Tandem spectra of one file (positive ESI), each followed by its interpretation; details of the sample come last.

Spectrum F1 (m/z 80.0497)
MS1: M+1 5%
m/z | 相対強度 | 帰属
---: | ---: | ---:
53.039 | 10 | C4H5+ loss of HCN
56.967 | 4 | 
69.005 | 5 | 
80.050 | 100 | precursor
Tentative composition C5H6N+. Retention time: 0.1 min. Energy setting: 35.

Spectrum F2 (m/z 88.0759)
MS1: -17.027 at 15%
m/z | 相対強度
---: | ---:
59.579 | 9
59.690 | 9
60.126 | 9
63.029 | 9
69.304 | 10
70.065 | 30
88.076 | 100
Composition C4H10NO+; not identified further. A better scan would help confirm this. Retention time: 0.1 min. Energy setting: 35.

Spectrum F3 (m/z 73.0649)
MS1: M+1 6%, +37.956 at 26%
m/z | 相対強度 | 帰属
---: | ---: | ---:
50.359 | 15 | 
55.055 | 100 | C4H7+ loss of H2O
61.211 | 14 | 
70.296 | 15 | 
73.065 | 56 | precursor
Composition C4H9O+; not identified further. A better scan would help confirm this. Retention time: 0.1 min. Energy setting: 35.
Structure candidates for C4H8O [M+H]+, most likely first: 2-methylpropanal, CC(C)C=O: 0.13 | Butanone, CCC(C)=O: 0.07 | Butanal, CCCC=O: 0.03 | something else: 0.77

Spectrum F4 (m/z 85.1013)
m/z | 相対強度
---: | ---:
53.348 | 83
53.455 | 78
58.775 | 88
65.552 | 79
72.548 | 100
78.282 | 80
Tentative composition C6H13+. A better scan would help confirm this. Much of the strong signal is not assigned to this ion. The spectrum may be mixed. Retention time: 0.2 min. Energy setting: 35.

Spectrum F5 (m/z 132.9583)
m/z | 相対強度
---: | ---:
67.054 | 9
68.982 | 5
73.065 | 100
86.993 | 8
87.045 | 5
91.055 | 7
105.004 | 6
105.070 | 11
No annotation. The spectrum may be mixed. Retention time: 0.2 min. Energy setting: 35.

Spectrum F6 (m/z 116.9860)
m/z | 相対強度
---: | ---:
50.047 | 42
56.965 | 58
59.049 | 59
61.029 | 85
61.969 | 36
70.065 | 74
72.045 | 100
Reads as inorganic or metal-containing ion. A better scan would help confirm this. The spectrum may be mixed. Retention time: 0.2 min. Energy setting: 35.

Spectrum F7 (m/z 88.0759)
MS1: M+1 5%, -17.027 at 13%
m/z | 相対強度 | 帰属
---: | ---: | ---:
70.065 | 40 | C4H8N+ loss of H2O
79.992 | 10 | 
88.076 | 100 | precursor
Likely formula C4H9NO ([M+H]+, ion C4H10NO+). A better scan would help confirm this. Retention time: 0.2 min. Energy setting: 35.
Structure candidates for C4H9NO [M+H]+, most likely first: 2-(1-Aziridinyl)ethanol, OCCN1CC1: 0.29 | 3-aminobut-3-en-2-ol, C=C(N)C(C)O: 0.07 | (1-methylaziridin-2-yl)methanol, CN1CC1CO: 0.04 | something else: 0.60

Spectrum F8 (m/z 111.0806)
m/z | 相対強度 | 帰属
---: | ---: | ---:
55.054 | 65 | C4H7+ loss of C3H4O
69.070 | 100 | C5H9+ loss of C2H2O
78.997 | 38 | 
91.054 | 60 | 
93.070 | 52 | C7H9+ loss of H2O
95.049 | 84 | C6H7O+ loss of CH4
97.008 | 53 | 
111.081 | 75 | precursor
Likely formula C7H10O ([M+H]+, ion C7H11O+). The spectrum may be mixed. Retention time: 0.2 min. Energy setting: 35.

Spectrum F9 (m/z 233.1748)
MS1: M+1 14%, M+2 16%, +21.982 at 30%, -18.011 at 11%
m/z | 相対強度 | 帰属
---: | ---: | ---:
51.066 | 5 | 
56.966 | 5 | 
57.034 | 100 | C3H5O+
59.050 | 40 | C3H7O+
62.894 | 5 | 
148.060 | 5 | 
153.815 | 6 | 
Tentative composition C12H25O4+. Retention time: 0.2 min. Energy setting: 35.
Structure candidates, most likely first: Tetrapropylene glycol, CC(O)COC(C)COC(C)COC(C)CO as [M+H-H2O]+: 0.07 | 3-[3-(3-prop-2-enoxypropoxy)propoxy]propan-1-ol, C=CCOCCCOCCCOCCCO as [M+H]+: 0.06 | CC=COC(C)COCC(C)OCC(C)O as [M+H]+ (in silico): 0.03 | something else: 0.84

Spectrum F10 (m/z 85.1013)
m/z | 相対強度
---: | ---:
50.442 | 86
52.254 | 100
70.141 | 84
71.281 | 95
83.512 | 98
Composition C6H13+; not identified further. A better scan would help confirm this. Much of the strong signal is not assigned to this ion. The spectrum may be mixed. Retention time: 0.3 min. Energy setting: 35.

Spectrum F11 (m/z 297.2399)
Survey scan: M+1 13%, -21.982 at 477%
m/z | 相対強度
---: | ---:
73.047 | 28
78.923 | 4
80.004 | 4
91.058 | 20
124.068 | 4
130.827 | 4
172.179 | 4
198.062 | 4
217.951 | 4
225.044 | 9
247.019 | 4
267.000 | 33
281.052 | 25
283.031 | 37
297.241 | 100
Composition C16H34NaO3+; not identified further. This ion alone may not settle the call. Much of the strong signal is not assigned to this ion. Retention time: 0.3 min. Energy setting: 35.

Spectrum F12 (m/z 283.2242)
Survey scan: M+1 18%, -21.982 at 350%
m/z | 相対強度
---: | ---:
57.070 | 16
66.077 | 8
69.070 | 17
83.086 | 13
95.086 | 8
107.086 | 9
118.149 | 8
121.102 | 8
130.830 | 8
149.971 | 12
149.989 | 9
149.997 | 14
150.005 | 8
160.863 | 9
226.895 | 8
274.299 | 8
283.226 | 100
Composition C15H32NaO3+; not identified further. This ion alone may not settle the call. Retention time: 0.3 min. Energy setting: 35.

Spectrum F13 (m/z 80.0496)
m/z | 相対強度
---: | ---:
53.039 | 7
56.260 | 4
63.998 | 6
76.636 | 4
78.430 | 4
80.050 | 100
Tentative composition C5H6N+. Retention time: 0.3 min. Energy setting: 35.

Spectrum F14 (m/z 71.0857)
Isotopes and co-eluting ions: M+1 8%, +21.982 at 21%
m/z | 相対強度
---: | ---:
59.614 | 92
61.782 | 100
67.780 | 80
Composition C5H11+; not identified further. Possibly formed in the source. Much of the strong signal is not assigned to this ion. Retention time: 0.3 min. Energy setting: 35.

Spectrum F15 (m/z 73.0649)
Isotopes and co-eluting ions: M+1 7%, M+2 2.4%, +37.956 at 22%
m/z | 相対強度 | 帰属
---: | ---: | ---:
55.055 | 100 | C4H7+ loss of H2O
55.181 | 15 | 
58.506 | 15 | 
61.357 | 15 | 
65.075 | 16 | 
66.147 | 19 | 
73.065 | 87 | precursor
Composition C4H9O+; not identified further. Retention time: 0.3 min. Energy setting: 35.
Structure candidates for C4H8O [M+H]+, most likely first: 2-methylpropanal, CC(C)C=O: 0.14 | Butanone, CCC(C)=O: 0.08 | Butanal, CCCC=O: 0.04 | something else: 0.74

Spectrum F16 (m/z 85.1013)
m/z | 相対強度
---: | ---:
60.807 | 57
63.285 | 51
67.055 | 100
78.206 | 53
Tentative composition C6H13+. A better scan would help confirm this. Much of the strong signal is not assigned to this ion. The spectrum may be mixed. Retention time: 0.3 min. Energy setting: 35.

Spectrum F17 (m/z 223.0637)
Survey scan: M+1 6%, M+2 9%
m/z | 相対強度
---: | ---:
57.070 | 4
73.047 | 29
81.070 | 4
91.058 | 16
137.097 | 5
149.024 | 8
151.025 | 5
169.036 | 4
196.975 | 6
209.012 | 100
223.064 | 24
Reads as metal adduct ion. Retention time: 0.4 min. Energy setting: 35.

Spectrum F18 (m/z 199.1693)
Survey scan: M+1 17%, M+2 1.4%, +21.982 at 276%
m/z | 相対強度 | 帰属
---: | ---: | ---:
55.055 | 17 | C4H7+
69.070 | 100 | C5H9+
74.097 | 8 | 
83.086 | 9 | C6H11+
111.117 | 33 | C8H15+ loss of C4H8O2
184.970 | 7 | 
Likely formula C12H22O2 ([M+H]+, ion C12H23O2+). Retention time: 0.4 min. Energy setting: 35.

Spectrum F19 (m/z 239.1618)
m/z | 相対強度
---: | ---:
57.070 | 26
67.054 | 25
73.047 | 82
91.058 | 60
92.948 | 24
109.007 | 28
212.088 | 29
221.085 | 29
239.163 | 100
Reads as siloxane background ion. A better scan would help confirm this. The spectrum may be mixed. Retention time: 0.4 min. Energy setting: 35.

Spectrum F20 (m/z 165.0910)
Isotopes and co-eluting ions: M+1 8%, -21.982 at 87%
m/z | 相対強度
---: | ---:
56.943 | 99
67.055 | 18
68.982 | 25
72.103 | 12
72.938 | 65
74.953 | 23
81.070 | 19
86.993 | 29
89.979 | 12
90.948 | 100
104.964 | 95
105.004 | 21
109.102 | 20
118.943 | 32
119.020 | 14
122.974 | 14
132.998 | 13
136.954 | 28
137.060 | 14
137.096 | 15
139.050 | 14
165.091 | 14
Tentative composition C10H13O2+. Much of the strong signal is not assigned to this ion. Retention time: 0.4 min. Energy setting: 35.

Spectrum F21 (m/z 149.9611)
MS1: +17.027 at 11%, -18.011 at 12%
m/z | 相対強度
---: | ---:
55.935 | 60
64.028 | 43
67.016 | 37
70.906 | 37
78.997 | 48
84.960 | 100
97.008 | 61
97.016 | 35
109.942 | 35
Reads as inorganic or metal-containing ion. A better scan would help confirm this. Retention time: 0.4 min. Energy setting: 35.

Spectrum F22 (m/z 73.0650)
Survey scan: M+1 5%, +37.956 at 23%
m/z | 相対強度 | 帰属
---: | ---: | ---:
51.324 | 13 | 
53.483 | 13 | 
55.055 | 100 | C4H7+ loss of H2O
55.302 | 12 | 
70.467 | 12 | 
73.065 | 53 | precursor
Composition C4H9O+; not identified further. A better scan would help confirm this. Retention time: 0.4 min. Energy setting: 35.
Structure candidates for C4H8O [M+H]+, most likely first: 2-methylpropanal, CC(C)C=O: 0.13 | Butanone, CCC(C)=O: 0.06 | Butanal, CCCC=O: 0.03 | something else: 0.78

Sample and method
Sample origin: Vibrio cholerae
MS platform: Thermo Fusion Orbitrap
Study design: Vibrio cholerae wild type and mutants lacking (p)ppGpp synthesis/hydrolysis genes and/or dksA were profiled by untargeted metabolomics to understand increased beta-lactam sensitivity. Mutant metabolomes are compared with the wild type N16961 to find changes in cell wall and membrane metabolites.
Material: bacterial cells
Strain: N16961 background
Method: rp pos
Run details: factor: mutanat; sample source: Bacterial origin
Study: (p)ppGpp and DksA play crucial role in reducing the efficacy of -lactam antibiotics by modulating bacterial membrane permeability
